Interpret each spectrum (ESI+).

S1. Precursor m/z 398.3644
83.081 -- 8
86.096 -- 26 "C5H12N+"
95.085 -- 8 "C7H11+"
111.122 -- 8
132.103 -- 100 "C6H14NO2+"
185.142 -- 9
201.136 -- 10
255.051 -- 7
315.194 -- 9
345.274 -- 9
378.261 -- 10
380.358 -- 12 "C24H46NO2+ loss of H2O"
383.330 -- 14
383.368 -- 9
396.287 -- 8
396.320 -- 10
396.456 -- 18
398.363 -- 47 "C24H48NO3+ precursor"
Interpretation: C24H48NO3+; most likely C24H47NO3 as [M+H]+. No structure assigned. Class: Carboxylic acids and derivatives. RT 11.2 min.
Candidates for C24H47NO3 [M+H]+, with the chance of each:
4-methyl-2-(octadecanoylamino)pentanoic acid, CCCCCCCCCCCCCCCCCC(=O)NC(CC(C)C)C(=O)O: 15%
2-(octadecanoylamino)hexanoic acid, CCCCCCCCCCCCCCCCCC(=O)NC(CCCC)C(=O)O: 7%
other: 78%

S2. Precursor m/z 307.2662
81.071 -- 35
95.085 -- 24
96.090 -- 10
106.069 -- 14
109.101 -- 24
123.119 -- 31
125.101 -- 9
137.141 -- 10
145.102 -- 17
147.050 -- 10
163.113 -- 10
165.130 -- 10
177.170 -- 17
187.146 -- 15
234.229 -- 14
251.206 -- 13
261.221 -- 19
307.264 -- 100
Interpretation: The ion is C20H35O2+. RT 11.2 min.

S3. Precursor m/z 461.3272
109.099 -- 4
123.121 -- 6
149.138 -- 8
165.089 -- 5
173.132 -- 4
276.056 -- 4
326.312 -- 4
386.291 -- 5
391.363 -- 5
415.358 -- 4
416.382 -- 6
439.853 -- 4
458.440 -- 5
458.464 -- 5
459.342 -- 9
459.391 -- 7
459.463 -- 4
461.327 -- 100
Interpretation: Ion formula probably C26H46NaO5+. Another ion of the same compound would help confirm this. RT 11.2 min.

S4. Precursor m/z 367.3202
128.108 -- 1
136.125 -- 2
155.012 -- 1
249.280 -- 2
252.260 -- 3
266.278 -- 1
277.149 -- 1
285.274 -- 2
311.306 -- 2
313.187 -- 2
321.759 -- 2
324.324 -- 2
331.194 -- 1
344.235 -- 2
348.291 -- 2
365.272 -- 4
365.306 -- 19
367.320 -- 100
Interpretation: Ion formula probably C21H44NaO3+. This scan alone may not settle the call. RT 11.2 min.

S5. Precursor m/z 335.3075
108.081 -- 7 "C7H10N+"
122.086 -- 7
136.112 -- 7 "C9H14N+"
163.128 -- 7
163.147 -- 9
165.094 -- 4
256.879 -- 9
275.265 -- 8
281.911 -- 8
306.291 -- 6
317.300 -- 73 "C21H37N2+ loss of H2O"
318.299 -- 18
319.277 -- 10 "C20H35N2O+ loss of CH4"
320.292 -- 15
326.303 -- 9
333.284 -- 6
333.335 -- 7
335.310 -- 100 "C21H39N2O+ precursor"
Interpretation: Ion formula probably C21H39N2O+. This scan alone may not settle the call. RT 11.2 min.

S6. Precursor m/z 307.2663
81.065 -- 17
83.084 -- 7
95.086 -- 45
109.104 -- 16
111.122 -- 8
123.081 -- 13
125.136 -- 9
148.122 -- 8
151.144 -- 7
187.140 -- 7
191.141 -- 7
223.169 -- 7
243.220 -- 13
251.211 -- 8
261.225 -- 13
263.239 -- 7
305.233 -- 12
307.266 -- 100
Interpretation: Ion formula probably C20H35O2+. RT 11.2 min.

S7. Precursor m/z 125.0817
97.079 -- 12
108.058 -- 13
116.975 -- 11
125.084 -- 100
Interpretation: Ion formula probably C5H9N4+. This scan alone may not settle the call. RT 11.2 min.

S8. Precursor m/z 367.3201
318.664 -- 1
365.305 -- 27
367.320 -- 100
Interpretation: Ion formula probably C21H44NaO3+. This scan alone may not settle the call. RT 11.3 min.

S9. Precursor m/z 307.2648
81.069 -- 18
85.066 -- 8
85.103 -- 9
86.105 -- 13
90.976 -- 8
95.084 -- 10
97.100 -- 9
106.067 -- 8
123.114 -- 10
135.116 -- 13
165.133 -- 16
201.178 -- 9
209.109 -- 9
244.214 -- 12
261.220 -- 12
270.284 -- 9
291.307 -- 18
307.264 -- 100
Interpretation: Ion formula probably C20H35O2+. RT 11.3 min.

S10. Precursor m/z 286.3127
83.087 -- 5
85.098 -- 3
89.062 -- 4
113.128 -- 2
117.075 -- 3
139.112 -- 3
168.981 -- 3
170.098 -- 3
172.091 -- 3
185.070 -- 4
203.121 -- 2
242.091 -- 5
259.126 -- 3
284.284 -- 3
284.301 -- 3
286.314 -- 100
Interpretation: Ion formula probably C18H40NO+. This scan alone may not settle the call. RT 11.3 min.

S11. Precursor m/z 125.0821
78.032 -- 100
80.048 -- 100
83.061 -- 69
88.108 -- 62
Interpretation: Ion formula probably C5H9N4+. This scan alone may not settle the call. RT 11.3 min.

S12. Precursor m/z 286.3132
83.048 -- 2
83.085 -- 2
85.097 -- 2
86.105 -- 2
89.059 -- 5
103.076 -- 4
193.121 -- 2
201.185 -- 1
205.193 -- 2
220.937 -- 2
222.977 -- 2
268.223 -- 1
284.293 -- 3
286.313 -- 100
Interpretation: Ion formula probably C18H40NO+. This scan alone may not settle the call. RT 11.3 min.

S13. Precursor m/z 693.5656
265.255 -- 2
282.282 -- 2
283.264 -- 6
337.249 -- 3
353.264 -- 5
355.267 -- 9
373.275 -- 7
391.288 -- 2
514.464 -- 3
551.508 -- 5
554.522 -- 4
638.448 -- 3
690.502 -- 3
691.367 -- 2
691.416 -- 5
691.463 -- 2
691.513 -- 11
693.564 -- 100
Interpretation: No confident formula. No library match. RT 11.3 min.

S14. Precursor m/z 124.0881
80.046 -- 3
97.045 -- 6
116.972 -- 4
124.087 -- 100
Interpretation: Ion formula probably C6H10N3+. This scan alone may not settle the call. RT 11.3 min.

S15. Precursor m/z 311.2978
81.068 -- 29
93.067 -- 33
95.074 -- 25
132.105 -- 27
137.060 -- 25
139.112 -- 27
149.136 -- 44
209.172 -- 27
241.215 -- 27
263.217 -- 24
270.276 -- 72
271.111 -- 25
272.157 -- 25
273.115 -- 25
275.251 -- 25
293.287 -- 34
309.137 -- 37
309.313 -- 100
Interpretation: Ion formula probably C20H39O2+. This scan alone may not settle the call. Some main peaks are unassigned, so the spectrum may be mixed. RT 11.4 min.

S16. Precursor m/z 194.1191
133.072 -- 9
135.047 -- 25 "C8H7O2+ loss of C3H9N"
136.054 -- 7
194.121 -- 100 "C11H16NO2+ precursor"
Interpretation: The ion is C11H16NO2+. This scan alone may not settle the call. RT 11.4 min.

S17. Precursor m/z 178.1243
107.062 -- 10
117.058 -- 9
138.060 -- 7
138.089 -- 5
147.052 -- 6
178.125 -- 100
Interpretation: Ion formula probably C11H16NO+. RT 11.4 min.

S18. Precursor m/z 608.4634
104.107 -- 21 "C5H14NO+"
184.075 -- 90
185.075 -- 7
223.070 -- 7
263.229 -- 5
355.069 -- 9
371.107 -- 6
391.362 -- 5
425.400 -- 8 "C27H53O3+"
426.408 -- 6
587.514 -- 6
590.448 -- 7
605.389 -- 6
605.435 -- 7
605.465 -- 7
605.503 -- 6
606.449 -- 5
608.465 -- 100 "C32H67NO7P+ precursor"
Interpretation: C32H67NO7P+; most likely C32H66NO7P as [M+H]+. No structure assigned. Class: Glycerophospholipids. RT 11.5 min.

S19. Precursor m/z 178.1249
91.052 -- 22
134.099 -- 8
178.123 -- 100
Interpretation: The ion is C11H16NO+. This scan alone may not settle the call. RT 11.5 min.

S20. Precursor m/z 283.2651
83.086 -- 51 "C6H11+"
85.102 -- 14 "C6H13+"
95.085 -- 16 "C7H11+"
97.064 -- 14 "C6H9O+"
107.086 -- 13 "C8H11+"
111.078 -- 18
121.104 -- 20
125.091 -- 14
135.116 -- 22 "C10H15+"
157.121 -- 13
163.148 -- 27
167.148 -- 15
195.172 -- 14
219.214 -- 54 "C16H27+ loss of C2H8O2"
220.217 -- 13
237.223 -- 65 "C16H29O+ loss of C2H6O"
238.228 -- 13
283.265 -- 100 "C18H35O2+ precursor"
Interpretation: C18H35O2+; most likely C18H34O2 as [M+H]+. No structure assigned. Class: Fatty Acyls. RT 11.5 min.

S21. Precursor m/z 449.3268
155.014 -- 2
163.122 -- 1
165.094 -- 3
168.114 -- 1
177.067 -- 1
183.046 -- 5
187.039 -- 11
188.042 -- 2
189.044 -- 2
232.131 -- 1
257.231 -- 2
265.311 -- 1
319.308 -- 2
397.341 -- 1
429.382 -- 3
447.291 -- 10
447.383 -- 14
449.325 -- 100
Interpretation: Ion formula probably C25H46NaO5+. Another ion of the same compound would help confirm this. RT 11.5 min.

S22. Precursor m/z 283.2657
81.070 -- 8 "C6H9+"
83.086 -- 14 "C6H11+"
113.098 -- 9 "C7H13O+"
121.102 -- 33 "C9H13+"
125.098 -- 11 "C8H13O+"
135.119 -- 15 "C10H15+"
137.134 -- 7 "C10H17+"
149.133 -- 20 "C11H17+"
153.129 -- 11 "C10H17O+"
163.145 -- 13
171.140 -- 8 "C10H19O2+"
177.163 -- 11
199.165 -- 11
219.213 -- 60 "C16H27+ loss of C2H8O2"
220.215 -- 24
237.224 -- 54 "C16H29O+ loss of C2H6O"
238.229 -- 12
283.264 -- 100 "C18H35O2+ precursor"
Interpretation: C18H35O2+; most likely C18H34O2 as [M+H]+. No structure assigned. Class: Fatty Acyls. RT 11.5 min.

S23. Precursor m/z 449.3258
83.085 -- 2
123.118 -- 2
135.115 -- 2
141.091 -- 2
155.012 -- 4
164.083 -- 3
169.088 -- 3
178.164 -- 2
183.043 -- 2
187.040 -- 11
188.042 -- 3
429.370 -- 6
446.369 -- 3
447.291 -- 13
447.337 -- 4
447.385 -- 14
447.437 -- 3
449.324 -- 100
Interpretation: Ion formula probably C25H46NaO5+. Another ion of the same compound would help confirm this. RT 11.5 min.

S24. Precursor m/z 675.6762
135.119 -- 2
184.074 -- 28
185.078 -- 2
303.307 -- 3
321.318 -- 7 "C22H41O+"
338.344 -- 100 "C22H44NO+"
339.347 -- 25
340.349 -- 2
538.521 -- 19
539.528 -- 5
673.507 -- 3
Interpretation: Likely the lipid FA 22:1 amide (C22H43NO, [2M+H]+). Another ion of the same compound would help confirm this. RT 11.5 min.

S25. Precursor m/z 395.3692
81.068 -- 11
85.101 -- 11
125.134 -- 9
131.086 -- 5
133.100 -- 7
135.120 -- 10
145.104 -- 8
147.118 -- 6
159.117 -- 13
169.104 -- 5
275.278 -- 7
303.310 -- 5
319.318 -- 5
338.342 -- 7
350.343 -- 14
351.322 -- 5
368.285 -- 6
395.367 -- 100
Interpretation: Small ions: 135.120 C10H15+, 125.134 C9H17+, 85.101 C6H13+. No confident formula. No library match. RT 11.5 min.

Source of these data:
Sample origin: Mus musculus
Instrument: maXis
Preparation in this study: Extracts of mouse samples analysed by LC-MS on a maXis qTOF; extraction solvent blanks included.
Genotype: Cd8a knockout
Model: MUP-uPA
Dataset: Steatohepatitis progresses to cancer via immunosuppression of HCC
Tags: HCC, NAFLD, NASH
